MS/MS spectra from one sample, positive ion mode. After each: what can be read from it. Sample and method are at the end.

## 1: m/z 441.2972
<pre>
79.884,8%
81.071,13% [C6H9+]
85.101,6% [C6H13+]
107.086,13% [C8H11+]
109.102,11% [C8H13+]
112.965,7%
121.101,11% [C9H13+]
123.117,8% [C9H15+]
135.117,7% [C10H15+]
141.955,7%
149.097,21% [C10H13O+]
165.091,10% [C10H13O2+]
173.132,12% [C13H17+]
230.778,6%
317.152,7%
321.020,7%
405.317,8%
441.296,100% [C26H42NaO4+ (precursor)]
</pre>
[M+Na]+ of C26H42O4; a weak lead is Maxacalcitol, C=C1C(=CC=C2CCCC3(C)C2CCC3C(C)OCCC(C)(C)O)CC(O)CC1O or something close to it. tR 405 s.
Candidates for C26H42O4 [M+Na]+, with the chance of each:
  41% Maxacalcitol, C=C1C(=CC=C2CCCC3(C)C2CCC3C(C)OCCC(C)(C)O)CC(O)CC1O
  7% C=C1C(=CC=C2CCCC3(C)C2CCC3C(C)COCC(C)(C)O)CC(O)CC1O
  52% something else

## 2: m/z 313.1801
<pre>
69.071,33% [C5H9+]
81.070,25% [C6H9+]
82.074,16%
83.086,32% [C6H11+]
95.086,35% [C7H11+]
96.089,16%
98.105,16%
109.101,20% [C8H13+]
121.101,23% [C9H13+]
133.101,15% [C10H13+]
145.101,50% [C11H13+]
187.112,100% [C13H15O+]
227.143,15% [C16H19O+ (loss of C4H6O2)]
246.230,34%
251.180,16% [C19H23+ (loss of CH2O3)]
254.198,34%
264.239,35%
269.190,40% [C19H25O+ (loss of CO2)]
</pre>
Tentative composition C20H25O3+. tR 378 s.

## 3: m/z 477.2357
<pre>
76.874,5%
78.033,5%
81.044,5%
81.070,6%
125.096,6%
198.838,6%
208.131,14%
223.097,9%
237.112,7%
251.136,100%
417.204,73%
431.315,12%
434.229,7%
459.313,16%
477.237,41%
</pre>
Tentative formulas, best first: C26H34N2NaO5+ 0.15. Low-mass fragments fit 125.096 C8H13O+, 81.070 C6H9+. tR 351 s.

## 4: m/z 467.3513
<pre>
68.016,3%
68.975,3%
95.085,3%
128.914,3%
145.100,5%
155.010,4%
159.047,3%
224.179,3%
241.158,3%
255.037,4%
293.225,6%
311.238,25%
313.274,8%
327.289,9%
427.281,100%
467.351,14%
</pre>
The ion is C31H47O3+. This scan alone may not settle the call. Some main peaks are unassigned, so the spectrum may be mixed. tR 386 s.

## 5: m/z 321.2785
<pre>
67.055,63% [C5H7+]
79.055,12% [C6H7+]
81.070,100% [C6H9+]
83.086,17% [C6H11+]
93.070,12% [C7H9+]
95.086,97% [C7H11+]
109.101,47% [C8H13+]
119.085,11% [C9H11+]
121.102,22% [C9H13+]
123.117,15% [C9H15+]
135.117,18% [C10H15+]
145.101,12% [C11H13+]
151.148,14% [C11H19+]
159.116,10%
177.128,11% [C12H17O+]
187.149,11%
271.242,19% [C20H31+ (loss of CH6O2)]
321.278,29% [C21H37O2+ (precursor)]
</pre>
A weak lead: FA 20:2;O methyl ester, C21H38O3, [M+H-H2O]+. tR 465 s.

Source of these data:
Source: Rattus norvegicus
MS platform: Q Exactive
Time: time point 2
Extract: methanol-water methanol-water (1:1)
Material: feces
Strain: Sprague Dawley
Treatment: prebiotic diet (GOS and polydextrose)
Latitude and longitude as deposited: 42.06 N, 87.67 W
Method: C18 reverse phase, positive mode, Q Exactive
Study: ONR Primary - Stool and Plasma
Keywords: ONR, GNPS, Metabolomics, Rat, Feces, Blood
